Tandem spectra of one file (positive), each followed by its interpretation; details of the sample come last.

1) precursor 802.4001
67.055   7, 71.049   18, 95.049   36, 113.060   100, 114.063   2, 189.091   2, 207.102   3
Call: Fragments with one fitting formula: 71.049 C4H7O+, 67.055 C5H7+. Retention time: 5.4 min.

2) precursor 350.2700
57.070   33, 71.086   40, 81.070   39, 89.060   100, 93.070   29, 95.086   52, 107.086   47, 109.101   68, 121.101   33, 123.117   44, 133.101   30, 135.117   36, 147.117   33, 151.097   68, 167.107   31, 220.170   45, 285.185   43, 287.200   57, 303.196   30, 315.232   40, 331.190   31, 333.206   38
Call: Ion formula probably C21H36NO3+. This scan alone may not settle the call. (p = 0.83). Retention time: 5.2 min.
Annotated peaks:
m/z 315.232 C21H31O2+ loss of H2O + NH3
m/z 287.200 C19H27O2+ loss of C2H9NO
m/z 220.170 C14H22NO+
m/z 167.107 C10H15O2+
m/z 123.117 C9H15+
m/z 109.101 C8H13+
m/z 107.086 C8H11+
m/z 95.086 C7H11+
m/z 93.070 C7H9+
m/z 81.070 C6H9+
m/z 71.086 C5H11+
m/z 57.070 C4H9+

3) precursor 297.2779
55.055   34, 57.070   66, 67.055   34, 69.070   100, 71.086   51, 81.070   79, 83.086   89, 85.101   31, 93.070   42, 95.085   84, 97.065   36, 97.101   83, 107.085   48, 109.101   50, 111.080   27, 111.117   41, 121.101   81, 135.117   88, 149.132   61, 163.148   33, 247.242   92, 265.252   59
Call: A weak lead: FA 18:1 methyl ester, C19H36O2, [M+H]+. (p = 0.65). Retention time: 5.4 min.
Annotated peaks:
m/z 265.252 C18H33O+ loss of CH4O
m/z 247.242 C18H31+ loss of CH6O2
m/z 163.148 C12H19+
m/z 149.132 C11H17+
m/z 111.117 C8H15+
m/z 111.080 C7H11O+
m/z 109.101 C8H13+
m/z 107.085 C8H11+
m/z 97.101 C7H13+
m/z 97.065 C6H9O+
m/z 95.085 C7H11+
m/z 93.070 C7H9+
m/z 85.101 C6H13+
m/z 83.086 C6H11+
m/z 81.070 C6H9+
m/z 71.086 C5H11+
m/z 69.070 C5H9+
m/z 67.055 C5H7+
m/z 57.070 C4H9+
m/z 55.055 C4H7+

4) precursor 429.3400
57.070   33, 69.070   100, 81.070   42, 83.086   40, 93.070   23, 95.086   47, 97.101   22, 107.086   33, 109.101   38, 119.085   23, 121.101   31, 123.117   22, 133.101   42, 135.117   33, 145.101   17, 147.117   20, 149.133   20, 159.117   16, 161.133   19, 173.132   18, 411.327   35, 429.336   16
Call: Candidate ion formulas, none certain: C25H49O3S+, score 0.45. Fragments with one fitting formula: 173.132 C13H17+, 161.133 C12H17+, 149.133 C11H17+, 123.117 C9H15+, 119.085 C9H11+, 109.101 C8H13+, 107.086 C8H11+, 97.101 C7H13+, 95.086 C7H11+, 93.070 C7H9+, 83.086 C6H11+, 81.070 C6H9+, 69.070 C5H9+, 57.070 C4H9+. Retention time: 5.5 min.

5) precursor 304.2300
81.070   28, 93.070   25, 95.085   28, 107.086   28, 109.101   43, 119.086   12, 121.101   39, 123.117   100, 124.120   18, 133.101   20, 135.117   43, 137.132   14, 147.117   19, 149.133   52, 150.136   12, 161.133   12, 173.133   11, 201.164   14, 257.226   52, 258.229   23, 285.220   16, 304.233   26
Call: Fragments with one fitting formula: 95.085 C7H11+, 93.070 C7H9+, 81.070 C6H9+. Retention time: 5.5 min.

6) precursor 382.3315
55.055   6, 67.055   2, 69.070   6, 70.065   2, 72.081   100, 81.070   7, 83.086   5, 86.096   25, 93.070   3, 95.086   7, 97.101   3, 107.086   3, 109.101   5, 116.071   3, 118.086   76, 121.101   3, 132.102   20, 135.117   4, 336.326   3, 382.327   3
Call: A weak lead: FA 18:1 amide of valine, C23H43NO3, [M+H]+. (p = 0.58). Retention time: 5.5 min.
Annotated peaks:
m/z 132.102 C6H14NO2+
m/z 118.086 C5H12NO2+
m/z 109.101 C8H13+
m/z 95.086 C7H11+
m/z 86.096 C5H12N+
m/z 83.086 C6H11+
m/z 81.070 C6H9+
m/z 72.081 C4H10N+
m/z 69.070 C5H9+
m/z 55.055 C4H7+

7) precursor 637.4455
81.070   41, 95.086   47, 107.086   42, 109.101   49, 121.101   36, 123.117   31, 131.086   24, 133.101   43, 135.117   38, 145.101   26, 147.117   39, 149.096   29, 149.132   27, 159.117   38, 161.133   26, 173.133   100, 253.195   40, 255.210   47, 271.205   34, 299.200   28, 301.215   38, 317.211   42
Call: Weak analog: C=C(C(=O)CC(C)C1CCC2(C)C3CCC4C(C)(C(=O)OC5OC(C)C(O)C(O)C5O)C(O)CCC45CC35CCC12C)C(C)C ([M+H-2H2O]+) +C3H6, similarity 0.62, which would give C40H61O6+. Candidate ion formulas, none certain: C40H61O6+, score 0.60. If right, neutral C40H60O6, [M+H]+. If C40H61O6+: fragment formulas: 317.211 C20H29O3+, 301.215 C20H29O2+, 299.200 C20H27O2+, 271.205 C19H27O+, 255.210 C19H27+, 253.195 C19H25+, 173.133 C13H17+, 161.133 C12H17+, 149.132 C11H17+, 149.096 C10H13O+, 131.086 C10H11+, 123.117 C9H15+, 109.101 C8H13+, 107.086 C8H11+, 95.086 C7H11+, 81.070 C6H9+. Retention time: 5.5 min.

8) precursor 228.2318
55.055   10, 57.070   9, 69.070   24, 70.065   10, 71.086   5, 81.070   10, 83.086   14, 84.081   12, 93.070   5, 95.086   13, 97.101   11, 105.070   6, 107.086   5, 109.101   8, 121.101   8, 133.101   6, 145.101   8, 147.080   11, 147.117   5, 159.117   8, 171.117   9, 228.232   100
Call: Likely formula C14H29NO ([M+H]+, ion C14H30NO+). (p = 0.82). Retention time: 5.4 min.
Annotated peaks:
m/z 228.232 C14H30NO+ precursor
m/z 109.101 C8H13+
m/z 107.086 C8H11+
m/z 97.101 C7H13+
m/z 95.086 C7H11+
m/z 93.070 C7H9+
m/z 84.081 C5H10N+
m/z 83.086 C6H11+
m/z 81.070 C6H9+
m/z 71.086 C5H11+
m/z 70.065 C4H8N+
m/z 69.070 C5H9+
m/z 57.070 C4H9+
m/z 55.055 C4H7+

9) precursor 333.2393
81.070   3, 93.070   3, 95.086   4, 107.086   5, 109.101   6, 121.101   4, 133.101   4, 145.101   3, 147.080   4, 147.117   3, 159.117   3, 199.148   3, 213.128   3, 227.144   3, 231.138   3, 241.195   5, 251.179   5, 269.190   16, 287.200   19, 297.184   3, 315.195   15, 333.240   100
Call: Ion formula C19H34NaO3+; adduct and structure open. This ion alone may not settle the call. Retention time: 5.3 min.

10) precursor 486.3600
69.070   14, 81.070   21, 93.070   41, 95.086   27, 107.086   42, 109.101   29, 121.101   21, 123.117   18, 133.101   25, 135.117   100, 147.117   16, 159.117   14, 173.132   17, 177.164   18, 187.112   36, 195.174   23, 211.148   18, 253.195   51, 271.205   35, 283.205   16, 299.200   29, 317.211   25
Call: Candidate ion formulas, none certain: C30H48NO4+, score 0.32. Fragments with one fitting formula: 173.132 C13H17+, 123.117 C9H15+, 109.101 C8H13+, 107.086 C8H11+, 95.086 C7H11+, 93.070 C7H9+, 81.070 C6H9+, 69.070 C5H9+. Retention time: 5.5 min.

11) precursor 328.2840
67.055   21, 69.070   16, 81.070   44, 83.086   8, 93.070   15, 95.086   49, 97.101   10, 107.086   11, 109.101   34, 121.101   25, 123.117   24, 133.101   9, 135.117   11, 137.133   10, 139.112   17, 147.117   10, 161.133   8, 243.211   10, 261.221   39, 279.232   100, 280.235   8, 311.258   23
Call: Likely formula C19H34O3 ([M+NH4]+, ion C19H38NO3+). (p = 0.90). Retention time: 5.3 min.
Annotated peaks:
m/z 311.258 C19H35O3+ loss of NH3
m/z 279.232 C18H31O2+ loss of CH7NO
m/z 261.221 C18H29O+ loss of CH9NO2
m/z 243.211 C18H27+ loss of CH11NO3
m/z 161.133 C12H17+
m/z 139.112 C9H15O+
m/z 137.133 C10H17+
m/z 123.117 C9H15+
m/z 109.101 C8H13+
m/z 107.086 C8H11+
m/z 97.101 C7H13+
m/z 95.086 C7H11+
m/z 93.070 C7H9+
m/z 83.086 C6H11+
m/z 81.070 C6H9+
m/z 69.070 C5H9+
m/z 67.055 C5H7+

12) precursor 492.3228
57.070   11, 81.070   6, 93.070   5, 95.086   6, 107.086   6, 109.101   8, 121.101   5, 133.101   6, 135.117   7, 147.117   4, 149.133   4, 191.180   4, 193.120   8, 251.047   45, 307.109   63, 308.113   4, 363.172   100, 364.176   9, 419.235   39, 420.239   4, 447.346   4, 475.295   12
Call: [M+NH4]+ of C28H43O4P; best candidate, uncertain: bis(2,4-ditert-butylphenyl) hydrogen phosphate, CC(C)(C)c1ccc(OP(=O)(O)Oc2ccc(C(C)(C)C)cc2C(C)(C)C)c(C(C)(C)C)c1. (p = 0.61). Retention time: 5.4 min.
Annotated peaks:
m/z 475.295 C28H44O4P+ loss of NH3
m/z 419.235 C24H36O4P+ loss of C4H11N
m/z 363.172 C20H28O4P+
m/z 307.109 C16H20O4P+
m/z 251.047 C12H12O4P+
m/z 191.180 C14H23+
m/z 109.101 C8H13+
m/z 107.086 C8H11+
m/z 95.086 C7H11+
m/z 93.070 C7H9+
m/z 81.070 C6H9+
m/z 57.070 C4H9+
Possible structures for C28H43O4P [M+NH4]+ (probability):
bis(2,4-ditert-butylphenyl) hydrogen phosphate, CC(C)(C)c1ccc(OP(=O)(O)Oc2ccc(C(C)(C)C)cc2C(C)(C)C)c(C(C)(C)C)c1, p=61%
bis(2,6-ditert-butylphenyl) hydrogen phosphate, CC(C)(C)c1cccc(C(C)(C)C)c1OP(=O)(O)Oc1c(C(C)(C)C)cccc1C(C)(C)C, p=4%
bis(3,5-ditert-butylphenyl) hydrogen phosphate, CC(C)(C)c1cc(OP(=O)(O)Oc2cc(C(C)(C)C)cc(C(C)(C)C)c2)cc(C(C)(C)C)c1, p=3%
other, p=32%

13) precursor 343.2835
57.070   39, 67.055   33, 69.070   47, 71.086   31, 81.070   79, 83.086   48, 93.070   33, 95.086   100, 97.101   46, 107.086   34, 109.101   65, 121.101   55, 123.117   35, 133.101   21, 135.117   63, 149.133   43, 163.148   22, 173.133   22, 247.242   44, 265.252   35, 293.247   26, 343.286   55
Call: Tentatively Eicosanedioic acid, O=C(O)CCCCCCCCCCCCCCCCCCC(=O)O or a related isomer (C20H38O4, [M+H]+). (p = 0.51). Retention time: 5.4 min.
Annotated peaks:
m/z 343.286 C20H39O4+ precursor
m/z 293.247 C19H33O2+ loss of CH6O2
m/z 265.252 C18H33O+ loss of C2H6O3
m/z 247.242 C18H31+ loss of C2H8O4
m/z 173.133 C13H17+
m/z 163.148 C12H19+
m/z 149.133 C11H17+
m/z 123.117 C9H15+
m/z 109.101 C8H13+
m/z 107.086 C8H11+
m/z 97.101 C7H13+
m/z 95.086 C7H11+
m/z 93.070 C7H9+
m/z 83.086 C6H11+
m/z 81.070 C6H9+
m/z 71.086 C5H11+
m/z 69.070 C5H9+
m/z 67.055 C5H7+
m/z 57.070 C4H9+
Possible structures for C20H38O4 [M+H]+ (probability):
Eicosanedioic acid, O=C(O)CCCCCCCCCCCCCCCCCCC(=O)O, p=24%
other, p=76%

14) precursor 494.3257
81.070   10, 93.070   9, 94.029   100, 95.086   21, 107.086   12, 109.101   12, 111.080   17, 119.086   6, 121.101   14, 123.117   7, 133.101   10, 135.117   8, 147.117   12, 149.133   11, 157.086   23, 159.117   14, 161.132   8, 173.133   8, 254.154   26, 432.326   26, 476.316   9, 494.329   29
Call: Tentatively Antibiotic X 14547, CCC(=CC=CC1C=CC2C(CC)CCC2C1C(=O)c1ccc[nH]1)C1OC(C(C)C(=O)O)CCC1C or a related isomer (C31H43NO4, [M+H]+). (p = 0.51). Retention time: 5.5 min.
Annotated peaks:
m/z 494.329 C31H44NO4+ precursor
m/z 476.316 C31H42NO3+ loss of H2O
m/z 432.326 C30H42NO+ loss of CH2O3
m/z 254.154 C17H20NO+
m/z 173.133 C13H17+
m/z 161.132 C12H17+
m/z 157.086 C8H13O3+
m/z 149.133 C11H17+
m/z 123.117 C9H15+
m/z 119.086 C9H11+
m/z 111.080 C7H11O+
m/z 109.101 C8H13+
m/z 107.086 C8H11+
m/z 95.086 C7H11+
m/z 94.029 C5H4NO+
m/z 93.070 C7H9+
m/z 81.070 C6H9+
Possible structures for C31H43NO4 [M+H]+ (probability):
Antibiotic X 14547, CCC(=CC=CC1C=CC2C(CC)CCC2C1C(=O)c1ccc[nH]1)C1OC(C(C)C(=O)O)CCC1C, p=40%
CCCC(C(=O)O)C1CCC(C)C(C(=CC=CC2C=CC3CCCC3C2C(=O)c2ccc[nH]2)CC)O1, p=9%
CCC(=CC(C)=CC1C=CC2CCCC2C1C(=O)c1ccc[nH]1)C1OC(C(CC)C(=O)O)CCC1C, p=3%
other, p=48%

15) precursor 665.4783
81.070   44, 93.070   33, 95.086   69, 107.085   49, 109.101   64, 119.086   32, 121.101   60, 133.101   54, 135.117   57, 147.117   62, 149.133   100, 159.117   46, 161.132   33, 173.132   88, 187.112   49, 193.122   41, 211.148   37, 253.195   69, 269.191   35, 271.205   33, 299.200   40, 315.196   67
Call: Candidate ion formulas, none certain: C42H65O6+, score 0.71. If C42H65O6+: peaks explained: 315.196 C20H27O3+, 299.200 C20H27O2+, 271.205 C19H27O+, 269.191 C19H25O+, 253.195 C19H25+, 211.148 C16H19+, 193.122 C12H17O2+, 187.112 C13H15O+, 173.132 C13H17+, 161.132 C12H17+, 149.133 C11H17+, 119.086 C9H11+, 109.101 C8H13+, 107.085 C8H11+, 95.086 C7H11+, 93.070 C7H9+, 81.070 C6H9+. Retention time: 5.6 min.

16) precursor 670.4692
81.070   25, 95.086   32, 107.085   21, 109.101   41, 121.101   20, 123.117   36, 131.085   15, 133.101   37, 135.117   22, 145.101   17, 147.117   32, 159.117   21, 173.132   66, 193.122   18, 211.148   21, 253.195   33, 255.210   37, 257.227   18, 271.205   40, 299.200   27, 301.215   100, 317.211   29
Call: Likely formula C40H60O7 ([M+NH4]+, ion C40H64NO7+). (p = 0.85). Retention time: 5.6 min.
Annotated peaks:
m/z 317.211 C20H29O3+
m/z 301.215 C20H29O2+
m/z 299.200 C20H27O2+
m/z 271.205 C19H27O+
m/z 257.227 C19H29+
m/z 255.210 C19H27+
m/z 253.195 C19H25+
m/z 211.148 C16H19+
m/z 193.122 C12H17O2+
m/z 173.132 C13H17+
m/z 131.085 C10H11+
m/z 123.117 C9H15+
m/z 109.101 C8H13+
m/z 107.085 C8H11+
m/z 95.086 C7H11+
m/z 81.070 C6H9+

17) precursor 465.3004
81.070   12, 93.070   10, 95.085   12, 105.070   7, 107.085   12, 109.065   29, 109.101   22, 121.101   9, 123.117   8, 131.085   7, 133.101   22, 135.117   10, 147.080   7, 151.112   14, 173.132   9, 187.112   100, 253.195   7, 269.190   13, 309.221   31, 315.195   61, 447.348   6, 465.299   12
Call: Ion formula probably C30H41O4+. (p = 0.59). Retention time: 5.5 min.
Annotated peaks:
m/z 465.299 C30H41O4+ precursor
m/z 315.195 C20H27O3+
m/z 309.221 C22H29O+
m/z 269.190 C19H25O+
m/z 253.195 C19H25+
m/z 187.112 C13H15O+
m/z 173.132 C13H17+
m/z 151.112 C10H15O+
m/z 147.080 C10H11O+
m/z 131.085 C10H11+
m/z 123.117 C9H15+
m/z 109.101 C8H13+
m/z 109.065 C7H9O+
m/z 107.085 C8H11+
m/z 105.070 C8H9+
m/z 95.085 C7H11+
m/z 93.070 C7H9+
m/z 81.070 C6H9+

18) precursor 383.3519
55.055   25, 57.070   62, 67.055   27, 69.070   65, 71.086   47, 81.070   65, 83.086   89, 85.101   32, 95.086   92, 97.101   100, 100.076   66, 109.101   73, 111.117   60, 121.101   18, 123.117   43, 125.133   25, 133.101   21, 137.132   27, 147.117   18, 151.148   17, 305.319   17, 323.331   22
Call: Likely formula C24H46O3 ([M+H]+, ion C24H47O3+). (p = 0.79). Retention time: 5.3 min.
Annotated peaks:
m/z 323.331 C22H43O+ loss of C2H4O2
m/z 305.319 C22H41+ loss of C2H6O3
m/z 151.148 C11H19+
m/z 137.132 C10H17+
m/z 125.133 C9H17+
m/z 123.117 C9H15+
m/z 111.117 C8H15+
m/z 109.101 C8H13+
m/z 97.101 C7H13+
m/z 95.086 C7H11+
m/z 85.101 C6H13+
m/z 83.086 C6H11+
m/z 81.070 C6H9+
m/z 71.086 C5H11+
m/z 69.070 C5H9+
m/z 67.055 C5H7+
m/z 57.070 C4H9+
m/z 55.055 C4H7+

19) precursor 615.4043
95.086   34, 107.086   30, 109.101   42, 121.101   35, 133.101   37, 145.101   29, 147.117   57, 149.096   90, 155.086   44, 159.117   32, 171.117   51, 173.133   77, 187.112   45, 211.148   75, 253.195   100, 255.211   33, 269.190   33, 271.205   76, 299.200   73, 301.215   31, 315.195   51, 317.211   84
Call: Ion formula probably C40H55O5+. This ion alone may not settle the call. (p = 0.80). Retention time: 5.3 min.
Annotated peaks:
m/z 317.211 C20H29O3+
m/z 315.195 C20H27O3+
m/z 301.215 C20H29O2+
m/z 299.200 C20H27O2+
m/z 271.205 C19H27O+
m/z 269.190 C19H25O+
m/z 255.211 C19H27+
m/z 253.195 C19H25+
m/z 211.148 C16H19+
m/z 187.112 C13H15O+
m/z 173.133 C13H17+
m/z 171.117 C13H15+
m/z 155.086 C12H11+
m/z 149.096 C10H13O+
m/z 109.101 C8H13+
m/z 107.086 C8H11+
m/z 95.086 C7H11+

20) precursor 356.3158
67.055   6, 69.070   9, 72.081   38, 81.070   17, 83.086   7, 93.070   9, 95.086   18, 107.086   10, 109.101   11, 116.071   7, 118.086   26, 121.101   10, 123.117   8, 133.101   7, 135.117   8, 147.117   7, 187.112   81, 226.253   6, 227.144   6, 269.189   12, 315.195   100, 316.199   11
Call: Ion formula C21H42NO3+; adduct and structure open. This scan alone may not settle the call. Retention time: 5.4 min.

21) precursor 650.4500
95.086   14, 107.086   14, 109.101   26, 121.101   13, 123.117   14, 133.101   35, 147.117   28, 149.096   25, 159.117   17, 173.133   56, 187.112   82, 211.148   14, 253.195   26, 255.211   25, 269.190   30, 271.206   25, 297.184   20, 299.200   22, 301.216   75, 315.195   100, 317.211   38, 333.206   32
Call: Candidate ion formulas, none certain: C33H64NO11+, score 0.12. Fragments with one fitting formula: 173.133 C13H17+, 149.096 C10H13O+, 123.117 C9H15+, 109.101 C8H13+, 107.086 C8H11+, 95.086 C7H11+. Retention time: 5.3 min.

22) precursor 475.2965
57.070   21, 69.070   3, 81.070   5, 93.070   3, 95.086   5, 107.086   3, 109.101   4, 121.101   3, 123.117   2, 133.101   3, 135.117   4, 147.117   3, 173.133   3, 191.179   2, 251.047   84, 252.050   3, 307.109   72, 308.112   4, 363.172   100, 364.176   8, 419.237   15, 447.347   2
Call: [M+H]+ of C28H43O4P; best candidate, uncertain: bis(2,4-ditert-butylphenyl) hydrogen phosphate, CC(C)(C)c1ccc(OP(=O)(O)Oc2ccc(C(C)(C)C)cc2C(C)(C)C)c(C(C)(C)C)c1. (p = 0.56). Retention time: 5.4 min.
Annotated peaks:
m/z 419.237 C24H36O4P+ loss of C4H8
m/z 363.172 C20H28O4P+
m/z 307.109 C16H20O4P+
m/z 251.047 C12H12O4P+
m/z 109.101 C8H13+
m/z 95.086 C7H11+
m/z 81.070 C6H9+
m/z 57.070 C4H9+
Possible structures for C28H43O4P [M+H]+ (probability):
bis(2,4-ditert-butylphenyl) hydrogen phosphate, CC(C)(C)c1ccc(OP(=O)(O)Oc2ccc(C(C)(C)C)cc2C(C)(C)C)c(C(C)(C)C)c1, p=56%
other, p=44%

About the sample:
Source given for the study: environmental samples
Mass spectrometer: Q Exactive
Preparation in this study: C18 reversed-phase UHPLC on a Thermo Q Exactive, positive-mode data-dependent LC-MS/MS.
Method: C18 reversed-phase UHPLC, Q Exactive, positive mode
Project: EMP 500 Metabolomics
MassIVE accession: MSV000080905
